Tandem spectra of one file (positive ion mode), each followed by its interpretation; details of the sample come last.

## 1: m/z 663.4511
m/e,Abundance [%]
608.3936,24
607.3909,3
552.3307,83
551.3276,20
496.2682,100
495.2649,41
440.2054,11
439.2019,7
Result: [M+H]+ of C42H63O4P, probably Tris(2,4-di-tert-butylphenyl)phosphate, CC(C)(C)c1ccc(OP(=O)(Oc2ccc(C(C)(C)C)cc2C(C)(C)C)Oc2ccc(C(C)(C)C)cc2C(C)(C)C)c(C(C)(C)C)c1. Some main peaks are unassigned, so the spectrum may be mixed. Retention 1270 s.

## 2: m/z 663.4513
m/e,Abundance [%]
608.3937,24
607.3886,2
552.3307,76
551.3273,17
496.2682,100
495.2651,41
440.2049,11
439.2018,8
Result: [M+H]+ of C42H63O4P, probably Tris(2,4-di-tert-butylphenyl)phosphate, CC(C)(C)c1ccc(OP(=O)(Oc2ccc(C(C)(C)C)cc2C(C)(C)C)Oc2ccc(C(C)(C)C)cc2C(C)(C)C)c(C(C)(C)C)c1. Some main peaks are unassigned, so the spectrum may be mixed. Retention 1280 s.

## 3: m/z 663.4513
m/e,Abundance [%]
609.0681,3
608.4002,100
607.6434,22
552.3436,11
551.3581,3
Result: Composition C42H64O4P+; not identified further. This scan alone may not settle the call. Retention 1280 s.

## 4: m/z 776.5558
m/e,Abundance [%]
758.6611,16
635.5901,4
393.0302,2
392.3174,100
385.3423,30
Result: Best ion formula, uncertain: C45H79NO7P+. Retention 1292 s.

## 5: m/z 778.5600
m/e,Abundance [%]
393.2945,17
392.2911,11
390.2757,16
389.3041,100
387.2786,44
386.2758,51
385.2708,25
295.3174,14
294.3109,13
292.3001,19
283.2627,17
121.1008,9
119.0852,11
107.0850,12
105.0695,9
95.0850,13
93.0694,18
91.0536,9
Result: Small ions: 121.1008 C9H13+, 119.0852 C9H11+, 107.0850 C8H11+, 105.0695 C8H9+, 95.0850 C7H11+, 93.0694 C7H9+, 91.0536 C7H7+. No confident formula. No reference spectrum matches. Retention 1295 s.

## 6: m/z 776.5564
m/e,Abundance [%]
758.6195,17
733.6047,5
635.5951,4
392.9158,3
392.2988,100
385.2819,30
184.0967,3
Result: Composition C45H79NO7P+; not identified further. Retention 1302 s.

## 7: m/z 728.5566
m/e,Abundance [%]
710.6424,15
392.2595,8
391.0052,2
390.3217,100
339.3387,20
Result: Best ion formula, uncertain: C41H79NO7P+. Retention 1314 s.

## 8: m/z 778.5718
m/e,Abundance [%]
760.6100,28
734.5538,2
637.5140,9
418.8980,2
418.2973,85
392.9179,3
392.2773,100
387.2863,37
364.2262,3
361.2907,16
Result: Composition C45H81NO7P+; not identified further. Likely class: Glycerophospholipids. This scan alone may not settle the call. Retention 1318 s.
Fragment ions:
392.2773: C23H38NO4+
637.5140: C35H74O7P+ (C10H7N lost)

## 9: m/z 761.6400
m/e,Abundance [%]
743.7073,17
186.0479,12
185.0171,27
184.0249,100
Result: Best ion formula, uncertain: C43H88N2O6P+. What was isolated is the M+2 isotope of that ion. Retention 1322 s.

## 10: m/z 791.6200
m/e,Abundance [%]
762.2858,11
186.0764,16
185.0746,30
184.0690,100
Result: Best ion formula, uncertain: C47H84NO8+. What was isolated is the M+1 isotope of that ion. Retention 1329 s.

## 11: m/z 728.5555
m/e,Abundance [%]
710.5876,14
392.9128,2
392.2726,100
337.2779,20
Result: Composition C41H79NO7P+; not identified further. This scan alone may not settle the call. Retention 1330 s.

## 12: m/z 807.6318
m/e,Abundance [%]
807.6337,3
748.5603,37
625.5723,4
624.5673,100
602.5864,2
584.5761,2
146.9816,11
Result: Tentatively the lipid SM 40:2;O2 (C45H89N2O6P, [M+Na]+). Retention 1339 s.
Fragment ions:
146.9816: C2H5NaO4P+
748.5603: C42H80NNaO6P+ (C3H9N lost)
807.6337: C45H89N2NaO6P+ precursor

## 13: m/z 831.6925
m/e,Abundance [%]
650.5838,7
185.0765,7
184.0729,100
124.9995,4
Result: Likely the lipid SM 42:1;O3 (C47H95N2O7P, [M+H]+). This scan alone may not settle the call. Retention 1353 s.
Fragment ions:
124.9995: C2H6O4P+
184.0729: C5H15NO4P+

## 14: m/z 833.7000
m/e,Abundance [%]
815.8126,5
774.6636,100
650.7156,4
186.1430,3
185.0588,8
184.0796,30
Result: Best ion formula, uncertain: C47H96N2O7P+. What was isolated is the M+2 isotope of that ion. Retention 1356 s.

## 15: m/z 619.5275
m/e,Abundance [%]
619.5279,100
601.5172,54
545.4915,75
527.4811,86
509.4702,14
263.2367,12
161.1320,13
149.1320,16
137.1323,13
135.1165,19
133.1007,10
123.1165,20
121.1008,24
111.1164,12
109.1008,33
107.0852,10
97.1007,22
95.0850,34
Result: Likely formula C39H70O5 ([M+H]+, ion C39H71O5+). Retention 1357 s.
Fragment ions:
95.0850: C7H11+
97.1007: C7H13+
107.0852: C8H11+
109.1008: C8H13+
111.1164: C8H15+
121.1008: C9H13+
123.1165: C9H15+
133.1007: C10H13+
135.1165: C10H15+
137.1323: C10H17+
149.1320: C11H17+
161.1320: C12H17+
263.2367: C18H31O+
509.4702: C36H61O+ (C3H10O4 lost)
527.4811: C36H63O2+ (C3H8O3 lost)
545.4915: C36H65O3+ (C3H6O2 lost)
601.5172: C39H69O4+ (H2O lost)
619.5279: C39H71O5+ precursor

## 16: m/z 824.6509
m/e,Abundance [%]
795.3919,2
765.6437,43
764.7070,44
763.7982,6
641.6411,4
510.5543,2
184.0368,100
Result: Likely formula C48H90NO7P ([M+H]+, ion C48H91NO7P+). This scan alone may not settle the call. Retention 1362 s.
Fragment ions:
184.0368: C4H11NO5P+
641.6411: C41H85O4+ (C7H6NO3P lost)

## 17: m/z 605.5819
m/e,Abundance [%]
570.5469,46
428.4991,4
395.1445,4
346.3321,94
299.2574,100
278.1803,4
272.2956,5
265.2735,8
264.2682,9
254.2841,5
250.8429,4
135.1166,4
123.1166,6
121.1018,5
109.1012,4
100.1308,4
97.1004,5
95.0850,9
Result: Reads as inorganic or metal-containing ion. This scan alone may not settle the call. Retention 1363 s.

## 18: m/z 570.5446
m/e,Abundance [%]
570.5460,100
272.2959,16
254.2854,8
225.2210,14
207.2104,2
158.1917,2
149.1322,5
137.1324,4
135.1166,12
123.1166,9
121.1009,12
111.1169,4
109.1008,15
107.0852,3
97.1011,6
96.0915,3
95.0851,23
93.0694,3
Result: Small ions: 149.1322 C11H17+, 137.1324 C10H17+, 135.1166 C10H15+, 123.1166 C9H15+, 121.1009 C9H13+, 111.1169 C8H15+, 109.1008 C8H13+, 107.0852 C8H11+, 97.1011 C7H13+, 95.0851 C7H11+, 93.0694 C7H9+. No confident formula. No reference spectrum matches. Retention 1363 s.

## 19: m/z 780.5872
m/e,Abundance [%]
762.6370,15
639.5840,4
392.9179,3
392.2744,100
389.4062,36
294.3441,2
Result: Composition C45H83NO7P+; not identified further. This scan alone may not settle the call. Retention 1366 s.

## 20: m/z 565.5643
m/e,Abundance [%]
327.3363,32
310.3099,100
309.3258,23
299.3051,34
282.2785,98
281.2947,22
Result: Likely N-[2-(hexadecanoylamino)ethyl]octadecanamide, CCCCCCCCCCCCCCCCCC(=O)NCCNC(=O)CCCCCCCCCCCCCCC or a close isomer (C36H72N2O2, [M+H]+). Likely class: Fatty Acyls. Retention 1373 s.
Fragment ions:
281.2947: C18H37N2+
282.2785: C18H36NO+
299.3051: C18H39N2O+
309.3258: C20H41N2+
310.3099: C20H40NO+
327.3363: C20H43N2O+
Possible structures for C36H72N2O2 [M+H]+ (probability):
N-[2-(hexadecanoylamino)ethyl]octadecanamide, CCCCCCCCCCCCCCCCCC(=O)NCCNC(=O)CCCCCCCCCCCCCCC 0.73
other 0.27

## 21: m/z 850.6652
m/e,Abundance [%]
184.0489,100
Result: Tentatively the lipid PC 42:3 (C50H94NO8P, [M+H-H2O]+). Retention 1376 s.

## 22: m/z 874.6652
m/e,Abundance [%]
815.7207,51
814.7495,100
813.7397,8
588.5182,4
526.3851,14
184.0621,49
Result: Best ion formula, uncertain: C52H93NO7P+. This scan alone may not settle the call. Some main peaks are unassigned, so the spectrum may be mixed. Retention 1376 s.

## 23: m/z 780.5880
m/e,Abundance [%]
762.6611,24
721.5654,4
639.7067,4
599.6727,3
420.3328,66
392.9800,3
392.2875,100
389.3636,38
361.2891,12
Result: Best ion formula, uncertain: C45H83NO7P+. Retention 1377 s.

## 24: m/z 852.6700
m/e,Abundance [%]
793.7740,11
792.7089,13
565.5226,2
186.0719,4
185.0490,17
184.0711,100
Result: Best ion formula, uncertain: C50H93NO7P+. What was isolated is the M+2 isotope of that ion. Retention 1377 s.

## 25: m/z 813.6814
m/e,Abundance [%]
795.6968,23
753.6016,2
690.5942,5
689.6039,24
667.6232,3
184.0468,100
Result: Best ion formula, uncertain: C47H94N2O6P+. This scan alone may not settle the call. Retention 1380 s.

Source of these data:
Species: Homo sapiens
MS platform: LTQ Velos ETD
Method: LC-MS/MS lipidomics, positive mode
Material: blood plasma
Data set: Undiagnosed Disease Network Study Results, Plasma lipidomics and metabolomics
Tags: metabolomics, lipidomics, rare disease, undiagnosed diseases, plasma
